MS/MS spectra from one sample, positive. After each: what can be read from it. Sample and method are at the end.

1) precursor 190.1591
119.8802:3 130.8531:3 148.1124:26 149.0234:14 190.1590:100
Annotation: Mass differences fit C3H6 to 148.1124. Ion C13H20N+, likely [M+H]+ of C13H19N; structure open. RT = 478 s

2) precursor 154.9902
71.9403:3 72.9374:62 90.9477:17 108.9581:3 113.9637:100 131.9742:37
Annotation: Likely inorganic or metal-containing ion. RT = 490 s

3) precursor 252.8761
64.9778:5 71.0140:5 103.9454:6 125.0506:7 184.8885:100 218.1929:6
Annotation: Likely inorganic or metal-containing ion. RT = 514 s

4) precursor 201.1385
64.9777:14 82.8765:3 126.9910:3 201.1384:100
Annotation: The ion is C13H17N2+. This scan alone may not settle the call. RT = 484 s

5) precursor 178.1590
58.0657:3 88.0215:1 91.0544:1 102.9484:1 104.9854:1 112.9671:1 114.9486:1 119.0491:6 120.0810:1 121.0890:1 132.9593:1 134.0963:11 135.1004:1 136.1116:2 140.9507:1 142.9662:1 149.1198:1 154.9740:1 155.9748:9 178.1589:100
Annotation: Mass differences fit C3H6 to 136.1116. Best ion formula, uncertain: C12H20N+. RT = 512 s

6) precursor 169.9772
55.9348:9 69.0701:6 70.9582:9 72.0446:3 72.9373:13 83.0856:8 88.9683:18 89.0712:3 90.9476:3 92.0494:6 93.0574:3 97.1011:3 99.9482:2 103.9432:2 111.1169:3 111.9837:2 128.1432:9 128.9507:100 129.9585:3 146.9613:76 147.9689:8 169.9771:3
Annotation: Likely inorganic or metal-containing ion. RT = 515 s

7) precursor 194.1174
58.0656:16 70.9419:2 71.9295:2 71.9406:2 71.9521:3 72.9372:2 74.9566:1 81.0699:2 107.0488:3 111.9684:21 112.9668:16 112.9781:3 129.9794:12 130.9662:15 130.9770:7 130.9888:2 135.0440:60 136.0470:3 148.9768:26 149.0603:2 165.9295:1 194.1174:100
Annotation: Mass differences fit C3H9N to 135.0440. Ion C11H16NO2+, likely [M]+ of C11H16NO2; structure open. RT = 484 s

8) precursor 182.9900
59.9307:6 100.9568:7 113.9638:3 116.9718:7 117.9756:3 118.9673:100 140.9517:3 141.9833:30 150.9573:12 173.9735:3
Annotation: Likely inorganic or metal-containing ion. RT = 492 s

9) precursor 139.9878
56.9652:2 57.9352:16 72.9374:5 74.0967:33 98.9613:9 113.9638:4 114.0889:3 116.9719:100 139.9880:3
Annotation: Likely inorganic or metal-containing ion. RT = 481 s

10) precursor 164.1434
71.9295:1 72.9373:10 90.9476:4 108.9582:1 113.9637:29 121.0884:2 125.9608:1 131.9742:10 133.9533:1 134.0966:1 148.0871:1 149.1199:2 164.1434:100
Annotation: Likely inorganic or metal-containing ion. RT = 497 s

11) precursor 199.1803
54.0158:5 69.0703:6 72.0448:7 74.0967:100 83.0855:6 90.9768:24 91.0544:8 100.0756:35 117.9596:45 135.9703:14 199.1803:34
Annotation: Best ion formula, uncertain: C11H23N2O+. RT = 506 s.
Chance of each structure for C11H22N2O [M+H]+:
3-cyclohexyl-1,1-diethylurea, CCN(CC)C(=O)NC1CCCCC1: 0.49
none of these: 0.51

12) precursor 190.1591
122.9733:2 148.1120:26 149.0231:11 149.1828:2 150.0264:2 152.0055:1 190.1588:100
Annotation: Mass differences fit C3H6 to 148.1120. Best ion formula, uncertain: C13H20N+. RT = 500 s

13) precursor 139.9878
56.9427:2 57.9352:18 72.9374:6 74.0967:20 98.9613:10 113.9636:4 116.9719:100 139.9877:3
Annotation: Likely inorganic or metal-containing ion. RT = 514 s

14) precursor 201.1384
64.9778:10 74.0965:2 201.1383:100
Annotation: The ion is C13H17N2+. This scan alone may not settle the call. RT = 505 s

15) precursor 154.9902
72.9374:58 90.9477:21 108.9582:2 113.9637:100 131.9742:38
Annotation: Likely inorganic or metal-containing ion. RT = 512 s

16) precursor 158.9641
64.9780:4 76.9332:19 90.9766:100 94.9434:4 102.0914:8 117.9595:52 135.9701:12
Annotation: Likely inorganic or metal-containing ion. RT = 501 s

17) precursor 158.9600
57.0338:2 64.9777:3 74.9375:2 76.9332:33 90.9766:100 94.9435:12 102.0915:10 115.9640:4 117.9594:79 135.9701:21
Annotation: Likely inorganic or metal-containing ion. RT = 479 s

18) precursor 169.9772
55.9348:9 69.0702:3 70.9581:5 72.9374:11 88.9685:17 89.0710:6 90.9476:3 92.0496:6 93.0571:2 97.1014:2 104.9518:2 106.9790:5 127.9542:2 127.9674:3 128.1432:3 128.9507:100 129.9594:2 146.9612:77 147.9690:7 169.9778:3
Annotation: Likely inorganic or metal-containing ion. RT = 494 s

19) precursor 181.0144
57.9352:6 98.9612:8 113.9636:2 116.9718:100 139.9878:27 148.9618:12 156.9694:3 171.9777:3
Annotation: Likely inorganic or metal-containing ion. RT = 500 s

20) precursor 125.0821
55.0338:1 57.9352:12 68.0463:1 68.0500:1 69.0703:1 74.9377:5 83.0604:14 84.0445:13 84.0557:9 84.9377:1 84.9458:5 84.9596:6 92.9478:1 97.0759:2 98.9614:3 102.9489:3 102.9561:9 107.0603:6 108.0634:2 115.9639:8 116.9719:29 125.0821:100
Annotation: Small ions: 84.0557 C3H6N3+, 84.0445 C4H6NO+, 83.0604 C4H7N2+. Possible markers: 84.0445 (glutamate or glutamine fragment). No formula scored well. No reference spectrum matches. RT = 508 s

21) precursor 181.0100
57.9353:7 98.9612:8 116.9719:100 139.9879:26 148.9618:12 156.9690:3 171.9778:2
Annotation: Likely inorganic or metal-containing ion. RT = 481 s

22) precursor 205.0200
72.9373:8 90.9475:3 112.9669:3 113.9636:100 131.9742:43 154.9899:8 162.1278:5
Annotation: Likely inorganic or metal-containing ion. RT = 506 s

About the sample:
Organism: Rattus
Acquired on: Q Exactive
Preparation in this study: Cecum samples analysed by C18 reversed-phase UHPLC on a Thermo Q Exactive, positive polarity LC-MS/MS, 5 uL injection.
Material: cecum
Method: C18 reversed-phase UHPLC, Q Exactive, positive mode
Dataset: SEED - Rat Cecum
